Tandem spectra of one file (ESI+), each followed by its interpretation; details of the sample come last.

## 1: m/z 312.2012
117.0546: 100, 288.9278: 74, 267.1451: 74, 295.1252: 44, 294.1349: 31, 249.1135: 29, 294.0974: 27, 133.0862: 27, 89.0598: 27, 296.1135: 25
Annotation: Composition C13H30NO7+; not identified further. A better scan would help confirm this. Elutes at 204 s.

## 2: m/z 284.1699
117.0546: 100 C5H9O3+, 267.1445: 22 C11H23O7+ (NH3 lost), 89.0598: 18 C4H9O2+, 133.0858: 16 C6H13O3+, 118.0583: 7, 103.0751: 5 C5H11O2+, 103.0390: 4 C4H7O3+, 161.0808: 4, 207.1218: 4, 266.1024: 4
Annotation: [M+NH4]+ of C11H22O7; best candidate, uncertain: COC(=O)COCCOCCOCCOCCO. Confidence 0.67. Elutes at 204 s.
Possible structures for C11H22O7 [M+NH4]+ (probability): COC(=O)COCCOCCOCCOCCO 67% | other 33%

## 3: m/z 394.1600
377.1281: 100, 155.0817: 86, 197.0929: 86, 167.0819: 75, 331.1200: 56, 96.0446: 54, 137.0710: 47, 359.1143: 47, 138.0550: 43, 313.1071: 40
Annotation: Low-mass fragments fit 155.0817 C7H11N2O2+, 138.0550 C7H8NO2+, 137.0710 C7H9N2O+, 96.0446 C5H6NO+. No formula scored well. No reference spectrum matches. Elutes at 206 s.

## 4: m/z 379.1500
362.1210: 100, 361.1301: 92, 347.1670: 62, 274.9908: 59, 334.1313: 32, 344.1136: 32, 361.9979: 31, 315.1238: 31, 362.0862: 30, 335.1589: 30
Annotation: Mass differences fit H2O + NH3 to 344.1136. No formula scored well. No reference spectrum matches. Elutes at 206 s.

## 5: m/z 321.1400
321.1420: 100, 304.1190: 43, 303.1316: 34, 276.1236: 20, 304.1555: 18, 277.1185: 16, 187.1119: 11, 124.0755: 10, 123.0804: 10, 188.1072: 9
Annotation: No formula scored well. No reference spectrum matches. Elutes at 206 s.

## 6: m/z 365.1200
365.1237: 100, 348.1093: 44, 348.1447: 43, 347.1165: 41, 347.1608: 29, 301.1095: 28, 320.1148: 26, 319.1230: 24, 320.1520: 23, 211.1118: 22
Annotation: No formula scored well. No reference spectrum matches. Elutes at 207 s.

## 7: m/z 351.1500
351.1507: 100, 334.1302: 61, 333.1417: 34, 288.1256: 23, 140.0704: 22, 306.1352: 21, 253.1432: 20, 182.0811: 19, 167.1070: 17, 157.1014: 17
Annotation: Low-mass fragments fit 157.1014 C12H13+. No formula scored well. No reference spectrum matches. Elutes at 207 s.

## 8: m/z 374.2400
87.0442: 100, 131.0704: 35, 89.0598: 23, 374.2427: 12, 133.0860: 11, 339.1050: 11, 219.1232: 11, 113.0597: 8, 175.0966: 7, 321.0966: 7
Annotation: Low-mass fragments fit 133.0860 C6H13O3+, 131.0704 C6H11O3+, 113.0597 C6H9O2+, 89.0598 C4H9O2+, 87.0442 C4H7O2+. Often a marker: 89.0598 (polyethylene glycol unit); isomers are possible. No formula scored well. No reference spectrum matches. Elutes at 208 s.

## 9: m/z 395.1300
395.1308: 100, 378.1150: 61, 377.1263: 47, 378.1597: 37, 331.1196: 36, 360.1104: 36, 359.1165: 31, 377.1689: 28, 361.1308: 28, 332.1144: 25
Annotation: Likely metal adduct ion. Confidence 0.71. Elutes at 208 s.

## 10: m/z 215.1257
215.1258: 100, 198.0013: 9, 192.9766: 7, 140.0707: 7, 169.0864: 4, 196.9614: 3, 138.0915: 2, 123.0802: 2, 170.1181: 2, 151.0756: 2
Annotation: Best ion formula, uncertain: C9H20NaO4+. Another ion of the same compound would help confirm this. Elutes at 209 s.

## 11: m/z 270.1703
270.1698: 100 C14H24NO4+ (precursor), 252.1597: 18 C14H22NO3+ (H2O lost), 192.1382: 7 C12H18NO+ (C2H6O3 lost), 253.1076: 7, 253.1617: 6, 174.1279: 6 C12H16N+ (C2H8O4 lost), 210.1496: 3 C12H20NO2+ (C2H4O2 lost), 95.0493: 3 C6H7O+, 161.0962: 3 C11H13O+, 207.1007: 3 C12H15O3+ (C2H9NO lost)
Annotation: Best ion formula, uncertain: C14H24NO4+. Confidence 0.74. Elutes at 210 s.

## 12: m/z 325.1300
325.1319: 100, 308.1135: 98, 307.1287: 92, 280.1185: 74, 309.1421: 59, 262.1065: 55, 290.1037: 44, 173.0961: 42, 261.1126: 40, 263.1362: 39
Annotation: Probably not a sample metabolite as such: calcium adduct ion, CaC13H23N3O4+. Confidence 0.70. Elutes at 211 s.

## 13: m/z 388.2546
89.0598: 100 C4H9O2+ (piece *CCOCCO), 133.0859: 68 C6H13O3+ (piece *CCOCCOCCO), 371.2279: 24 C16H35O9+ (NH3 lost), 177.1121: 21 C8H17O4+ (piece *CCOCCOCCOCCO), 372.2319: 6, 134.0892: 6, 90.0630: 6, 87.0442: 4 C4H7O2+, 283.1748: 3, 221.1386: 3
Annotation: [M+NH4]+ of C16H34O9, probably Octaethylene glycol, OCCOCCOCCOCCOCCOCCOCCOCCO. Likely class: Organooxygen compounds. Confidence 0.90. Elutes at 212 s.
Possible structures for C16H34O9 [M+NH4]+ (probability): Octaethylene glycol, OCCOCCOCCOCCOCCOCCOCCOCCO 90% | other 10%

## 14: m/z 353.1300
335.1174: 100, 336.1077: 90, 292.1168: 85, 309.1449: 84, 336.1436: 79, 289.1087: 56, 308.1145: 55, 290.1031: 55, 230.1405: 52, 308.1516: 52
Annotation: No formula scored well. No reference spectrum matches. Elutes at 213 s.

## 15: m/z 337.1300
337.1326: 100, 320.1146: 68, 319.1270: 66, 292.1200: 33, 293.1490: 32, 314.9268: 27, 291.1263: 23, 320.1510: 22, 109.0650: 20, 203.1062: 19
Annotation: Probably not a sample metabolite as such: calcium adduct ion, CaC14H23N3O4+. A better scan would help confirm this. Confidence 0.69. Elutes at 214 s.

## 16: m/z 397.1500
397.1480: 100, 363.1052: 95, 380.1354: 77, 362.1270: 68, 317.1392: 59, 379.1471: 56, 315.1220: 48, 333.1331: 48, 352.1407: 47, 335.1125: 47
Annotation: Probably not a sample metabolite as such: calcium adduct ion, CaC16H30O7Na+. Confidence 0.69. Elutes at 214 s.

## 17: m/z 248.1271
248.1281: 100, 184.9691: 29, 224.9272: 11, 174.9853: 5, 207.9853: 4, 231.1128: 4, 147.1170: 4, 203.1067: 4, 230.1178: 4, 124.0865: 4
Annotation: Best ion formula, uncertain: C14H18NO3+. A better scan would help confirm this. Elutes at 215 s.

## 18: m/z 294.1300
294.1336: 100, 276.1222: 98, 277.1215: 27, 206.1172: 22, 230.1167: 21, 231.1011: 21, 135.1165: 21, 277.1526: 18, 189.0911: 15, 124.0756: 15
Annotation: Low-mass fragments fit 135.1165 C10H15+. No formula scored well. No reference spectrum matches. Elutes at 216 s.

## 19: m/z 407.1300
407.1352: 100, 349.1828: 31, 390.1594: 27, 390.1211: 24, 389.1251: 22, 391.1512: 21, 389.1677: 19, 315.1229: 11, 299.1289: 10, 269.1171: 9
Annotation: No formula scored well. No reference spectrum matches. Elutes at 217 s.

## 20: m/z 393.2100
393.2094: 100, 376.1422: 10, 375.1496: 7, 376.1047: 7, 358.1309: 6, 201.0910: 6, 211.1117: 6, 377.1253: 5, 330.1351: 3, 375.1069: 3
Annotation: Best ion formula, uncertain: C16H34NaO9+. Another ion of the same compound would help confirm this. Elutes at 218 s.

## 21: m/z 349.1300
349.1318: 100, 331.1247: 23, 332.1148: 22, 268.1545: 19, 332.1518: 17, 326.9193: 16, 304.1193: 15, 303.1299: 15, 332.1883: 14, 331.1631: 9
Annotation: No formula scored well. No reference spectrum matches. Elutes at 218 s.

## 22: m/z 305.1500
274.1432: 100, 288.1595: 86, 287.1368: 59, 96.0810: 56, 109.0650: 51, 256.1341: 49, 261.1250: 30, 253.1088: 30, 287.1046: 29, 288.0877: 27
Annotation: Low-mass fragments fit 109.0650 C7H9O+, 96.0810 C6H10N+. No formula scored well. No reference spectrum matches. Elutes at 219 s.

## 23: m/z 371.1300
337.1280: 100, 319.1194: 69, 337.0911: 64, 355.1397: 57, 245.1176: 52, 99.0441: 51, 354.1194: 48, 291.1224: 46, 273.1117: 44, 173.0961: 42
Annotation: Low-mass fragments fit 99.0441 C5H7O2+. No formula scored well. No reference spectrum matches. Elutes at 220 s.

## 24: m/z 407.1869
407.1884: 100 C16H32NaO10+ (precursor), 349.1836: 25 C14H30NaO8+ (C2H2O2 lost), 350.1865: 6, 390.1599: 3, 389.1268: 3, 372.1456: 2, 343.1183: 1, 159.0803: 1 C11H11O+, 315.1221: 1, 390.1181: 1
Annotation: Best ion formula, uncertain: C16H32NaO10+. A better scan would help confirm this. Confidence 0.72. Elutes at 221 s.

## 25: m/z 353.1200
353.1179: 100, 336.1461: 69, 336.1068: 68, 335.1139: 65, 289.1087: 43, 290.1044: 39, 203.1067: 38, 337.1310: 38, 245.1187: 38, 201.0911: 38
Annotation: No formula scored well. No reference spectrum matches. Elutes at 221 s.

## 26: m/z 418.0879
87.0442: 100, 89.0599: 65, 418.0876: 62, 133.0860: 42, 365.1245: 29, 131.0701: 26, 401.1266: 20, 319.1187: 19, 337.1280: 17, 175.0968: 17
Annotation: Low-mass fragments fit 133.0860 C6H13O3+, 89.0599 C4H9O2+, 87.0442 C4H7O2+. Often a marker: 133.0860 (polyethylene glycol unit), 89.0599 (polyethylene glycol unit); isomers are possible. No formula scored well. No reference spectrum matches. Elutes at 222 s.

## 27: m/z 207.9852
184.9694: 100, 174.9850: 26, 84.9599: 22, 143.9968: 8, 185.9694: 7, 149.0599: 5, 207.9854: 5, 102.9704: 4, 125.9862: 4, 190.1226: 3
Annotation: Likely inorganic or metal-containing ion. Confidence 0.80. Elutes at 222 s.

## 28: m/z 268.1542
268.1543: 100 C14H22NO4+ (precursor), 208.1339: 11 C12H18NO2+ (C2H4O2 lost), 252.1235: 10 C13H18NO4+ (CH4 lost), 180.1377: 10 C11H18NO+ (C3H4O3 lost), 136.0394: 8 C7H6NO2+, 151.0390: 7 C8H7O3+, 86.0966: 7 C5H12N+, 223.0952: 6, 205.0859: 6 C12H13O3+ (C2H9NO lost), 175.0968: 6 C8H15O4+ (C6H7N lost)
Annotation: Best ion formula, uncertain: C14H22NO4+. Confidence 0.84. Elutes at 223 s.

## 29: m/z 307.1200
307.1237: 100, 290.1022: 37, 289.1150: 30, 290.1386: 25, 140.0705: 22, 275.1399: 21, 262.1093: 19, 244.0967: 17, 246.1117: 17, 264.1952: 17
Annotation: No formula scored well. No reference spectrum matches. Elutes at 223 s.

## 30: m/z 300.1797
268.1542: 100 C14H22NO4+ (CH4O lost), 300.1800: 70 C15H26NO5+ (precursor), 269.1574: 26, 208.1332: 9 C12H18NO2+ (C3H8O3 lost), 272.9431: 7, 190.1227: 6 C12H16NO+, 86.0966: 6 C5H12N+, 151.0390: 5 C8H7O3+, 116.1071: 5 C6H14NO+, 180.1379: 5 C11H18NO+
Annotation: Composition C15H26NO5+; not identified further. A better scan would help confirm this. Confidence 0.94. Elutes at 224 s.

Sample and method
Source given for the study: environmental samples
Mass spectrometer: Q Exactive
Preparation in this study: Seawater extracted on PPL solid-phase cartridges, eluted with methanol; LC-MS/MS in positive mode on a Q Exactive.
Method: positive mode
Material: seawater dissolved organic matter
Extract: PPL solid-phase extraction
Title: Marine DOM Hawaii K-Bay Survey
Tags: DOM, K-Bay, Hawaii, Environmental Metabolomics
